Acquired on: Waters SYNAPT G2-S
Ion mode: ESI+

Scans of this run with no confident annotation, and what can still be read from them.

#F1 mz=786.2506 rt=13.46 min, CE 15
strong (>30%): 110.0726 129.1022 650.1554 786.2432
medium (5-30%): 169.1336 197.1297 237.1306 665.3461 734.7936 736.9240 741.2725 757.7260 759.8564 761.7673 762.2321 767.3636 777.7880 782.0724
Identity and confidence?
Not annotated. The spectrum may be mixed.

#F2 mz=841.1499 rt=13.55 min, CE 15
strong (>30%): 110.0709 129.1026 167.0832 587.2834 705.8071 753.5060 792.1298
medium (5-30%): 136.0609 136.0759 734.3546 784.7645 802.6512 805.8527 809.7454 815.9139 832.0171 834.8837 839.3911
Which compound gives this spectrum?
Fragments with one fitting formula: 136.0759 C8H10NO+, 129.1026 C6H13N2O+, 110.0709 C5H8N3+. The spectrum may be mixed.

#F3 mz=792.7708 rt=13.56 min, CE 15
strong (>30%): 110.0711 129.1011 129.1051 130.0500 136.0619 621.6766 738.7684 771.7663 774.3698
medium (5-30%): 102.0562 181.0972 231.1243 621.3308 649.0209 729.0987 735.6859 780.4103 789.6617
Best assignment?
Fragments with one fitting formula: 130.0500 C5H8NO3+, 110.0711 C5H8N3+. The spectrum may be mixed.

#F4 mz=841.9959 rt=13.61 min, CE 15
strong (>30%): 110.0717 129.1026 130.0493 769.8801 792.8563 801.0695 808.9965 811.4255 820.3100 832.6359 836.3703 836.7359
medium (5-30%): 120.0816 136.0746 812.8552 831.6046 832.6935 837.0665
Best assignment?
Fragments with one fitting formula: 130.0493 C5H8NO3+, 129.1026 C6H13N2O+, 120.0816 C8H10N+. The spectrum may be mixed.

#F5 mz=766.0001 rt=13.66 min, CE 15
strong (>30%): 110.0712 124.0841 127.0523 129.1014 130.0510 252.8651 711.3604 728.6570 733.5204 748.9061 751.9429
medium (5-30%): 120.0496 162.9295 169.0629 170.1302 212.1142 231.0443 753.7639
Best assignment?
No confident match or formula. The spectrum may be mixed.

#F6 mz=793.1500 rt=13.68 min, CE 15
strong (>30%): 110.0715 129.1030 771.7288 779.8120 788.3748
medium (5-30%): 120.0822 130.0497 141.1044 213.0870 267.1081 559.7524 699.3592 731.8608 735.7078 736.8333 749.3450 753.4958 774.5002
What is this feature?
Fragments with one fitting formula: 130.0497 C5H8NO3+, 129.1030 C6H13N2O+. The spectrum may be mixed.

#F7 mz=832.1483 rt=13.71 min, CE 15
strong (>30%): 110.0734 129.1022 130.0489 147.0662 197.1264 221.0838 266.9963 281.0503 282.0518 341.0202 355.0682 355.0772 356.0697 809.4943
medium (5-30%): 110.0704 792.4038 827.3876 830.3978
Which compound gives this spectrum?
Fragments with one fitting formula: 110.0704 C5H8N3+. The spectrum may be mixed.

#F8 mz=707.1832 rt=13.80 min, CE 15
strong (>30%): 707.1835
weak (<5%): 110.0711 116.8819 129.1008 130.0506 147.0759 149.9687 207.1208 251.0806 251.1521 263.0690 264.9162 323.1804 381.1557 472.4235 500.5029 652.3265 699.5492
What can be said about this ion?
Fragments with one fitting formula: 147.0759 C5H11N2O3+, 130.0506 C5H8NO3+, 110.0711 C5H8N3+. The spectrum may be mixed.

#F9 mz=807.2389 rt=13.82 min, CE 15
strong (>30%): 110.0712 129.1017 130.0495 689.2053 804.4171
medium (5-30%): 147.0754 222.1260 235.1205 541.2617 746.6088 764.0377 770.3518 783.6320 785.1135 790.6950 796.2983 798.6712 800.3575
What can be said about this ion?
Fragments with one fitting formula: 130.0495 C5H8NO3+. The spectrum may be mixed.

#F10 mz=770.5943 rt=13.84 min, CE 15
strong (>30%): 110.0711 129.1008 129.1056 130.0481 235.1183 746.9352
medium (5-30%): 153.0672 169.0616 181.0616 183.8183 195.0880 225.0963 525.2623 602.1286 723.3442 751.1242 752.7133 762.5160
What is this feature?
Fragments with one fitting formula: 110.0711 C5H8N3+. The spectrum may be mixed.

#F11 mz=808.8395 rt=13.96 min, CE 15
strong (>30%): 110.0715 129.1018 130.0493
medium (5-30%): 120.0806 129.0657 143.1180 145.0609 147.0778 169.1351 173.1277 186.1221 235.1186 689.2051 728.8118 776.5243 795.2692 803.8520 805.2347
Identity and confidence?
Fragments with one fitting formula: 145.0609 C5H9N2O3+, 143.1180 C7H15N2O+, 130.0493 C5H8NO3+, 129.0657 C5H9N2O2+, 120.0806 C8H10N+. The spectrum may be mixed.

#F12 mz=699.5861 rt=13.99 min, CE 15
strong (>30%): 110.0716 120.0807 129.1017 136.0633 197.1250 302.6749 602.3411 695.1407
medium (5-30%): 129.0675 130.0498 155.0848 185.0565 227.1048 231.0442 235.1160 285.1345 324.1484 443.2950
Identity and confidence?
Fragments with one fitting formula: 155.0848 C12H11+, 130.0498 C5H8NO3+, 120.0807 C8H10N+. The spectrum may be mixed.

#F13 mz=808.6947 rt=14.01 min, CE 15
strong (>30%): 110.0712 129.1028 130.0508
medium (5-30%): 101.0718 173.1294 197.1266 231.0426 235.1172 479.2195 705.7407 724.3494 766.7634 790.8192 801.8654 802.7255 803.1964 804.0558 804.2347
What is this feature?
Fragments with one fitting formula: 130.0508 C5H8NO3+, 129.1028 C6H13N2O+, 101.0718 C4H9N2O+. The spectrum may be mixed.

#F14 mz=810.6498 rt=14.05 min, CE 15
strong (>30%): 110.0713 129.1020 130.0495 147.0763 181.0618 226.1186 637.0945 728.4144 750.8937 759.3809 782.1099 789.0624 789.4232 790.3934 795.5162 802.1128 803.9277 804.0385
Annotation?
Fragments with one fitting formula: 147.0763 C5H11N2O3+, 130.0495 C5H8NO3+. The spectrum may be mixed.

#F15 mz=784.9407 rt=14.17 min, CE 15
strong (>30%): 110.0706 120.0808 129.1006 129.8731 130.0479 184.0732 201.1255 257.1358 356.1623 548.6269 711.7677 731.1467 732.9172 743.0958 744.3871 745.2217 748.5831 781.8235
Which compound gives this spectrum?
Fragments with one fitting formula: 120.0808 C8H10N+, 110.0706 C5H8N3+. The spectrum may be mixed.

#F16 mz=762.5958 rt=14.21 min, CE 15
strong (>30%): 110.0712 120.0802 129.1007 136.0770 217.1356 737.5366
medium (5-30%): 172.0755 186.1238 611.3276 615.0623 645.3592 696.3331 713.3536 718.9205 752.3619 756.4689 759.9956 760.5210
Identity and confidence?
Fragments with one fitting formula: 120.0802 C8H10N+. The spectrum may be mixed.

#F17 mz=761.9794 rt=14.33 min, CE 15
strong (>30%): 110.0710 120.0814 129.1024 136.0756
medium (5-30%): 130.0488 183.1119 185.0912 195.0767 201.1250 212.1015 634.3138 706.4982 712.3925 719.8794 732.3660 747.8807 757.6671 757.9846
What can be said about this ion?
Fragments with one fitting formula: 129.1024 C6H13N2O+, 120.0814 C8H10N+, 110.0710 C5H8N3+. The spectrum may be mixed.

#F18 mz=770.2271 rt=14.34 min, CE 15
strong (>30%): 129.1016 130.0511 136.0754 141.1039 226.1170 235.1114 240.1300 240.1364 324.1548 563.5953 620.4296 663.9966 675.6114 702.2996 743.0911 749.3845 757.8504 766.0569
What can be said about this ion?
No annotation. The spectrum may be mixed.

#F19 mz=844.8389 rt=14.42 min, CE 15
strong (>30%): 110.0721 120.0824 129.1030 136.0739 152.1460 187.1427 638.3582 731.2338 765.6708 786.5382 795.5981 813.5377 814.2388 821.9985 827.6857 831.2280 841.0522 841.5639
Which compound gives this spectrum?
Fragments with one fitting formula: 129.1030 C6H13N2O+. The spectrum may be mixed.

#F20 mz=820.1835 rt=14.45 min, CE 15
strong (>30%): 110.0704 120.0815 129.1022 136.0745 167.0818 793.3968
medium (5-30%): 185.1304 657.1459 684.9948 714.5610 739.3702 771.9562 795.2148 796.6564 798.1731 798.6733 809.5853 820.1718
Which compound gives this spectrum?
Fragments with one fitting formula: 120.0815 C8H10N+, 110.0704 C5H8N3+. The spectrum may be mixed.

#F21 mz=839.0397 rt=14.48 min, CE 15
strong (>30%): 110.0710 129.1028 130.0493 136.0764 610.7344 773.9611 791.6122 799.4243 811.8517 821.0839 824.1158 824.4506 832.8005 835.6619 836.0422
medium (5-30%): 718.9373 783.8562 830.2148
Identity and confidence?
Fragments with one fitting formula: 136.0764 C8H10NO+, 130.0493 C5H8NO3+, 129.1028 C6H13N2O+, 110.0710 C5H8N3+. The spectrum may be mixed.

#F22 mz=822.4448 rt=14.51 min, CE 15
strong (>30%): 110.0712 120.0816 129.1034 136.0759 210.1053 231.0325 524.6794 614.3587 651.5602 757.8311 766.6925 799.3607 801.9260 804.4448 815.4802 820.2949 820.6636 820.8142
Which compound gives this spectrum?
Fragments with one fitting formula: 136.0759 C8H10NO+, 120.0816 C8H10N+. The spectrum may be mixed.

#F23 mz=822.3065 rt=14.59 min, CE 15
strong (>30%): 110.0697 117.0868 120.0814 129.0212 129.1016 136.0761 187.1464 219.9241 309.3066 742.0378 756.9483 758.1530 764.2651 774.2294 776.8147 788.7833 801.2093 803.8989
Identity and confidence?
Fragments with one fitting formula: 136.0761 C8H10NO+, 120.0814 C8H10N+. The spectrum may be mixed.

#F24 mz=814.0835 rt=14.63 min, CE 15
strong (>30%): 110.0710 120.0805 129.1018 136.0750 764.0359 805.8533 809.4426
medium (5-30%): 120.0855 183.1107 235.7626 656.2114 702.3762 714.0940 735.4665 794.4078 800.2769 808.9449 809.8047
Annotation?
Fragments with one fitting formula: 120.0805 C8H10N+, 110.0710 C5H8N3+. The spectrum may be mixed.

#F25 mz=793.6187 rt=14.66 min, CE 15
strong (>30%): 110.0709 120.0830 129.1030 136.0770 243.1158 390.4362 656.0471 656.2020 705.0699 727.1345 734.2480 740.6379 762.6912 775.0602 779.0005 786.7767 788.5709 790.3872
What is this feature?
Fragments with one fitting formula: 129.1030 C6H13N2O+, 110.0709 C5H8N3+. The spectrum may be mixed.
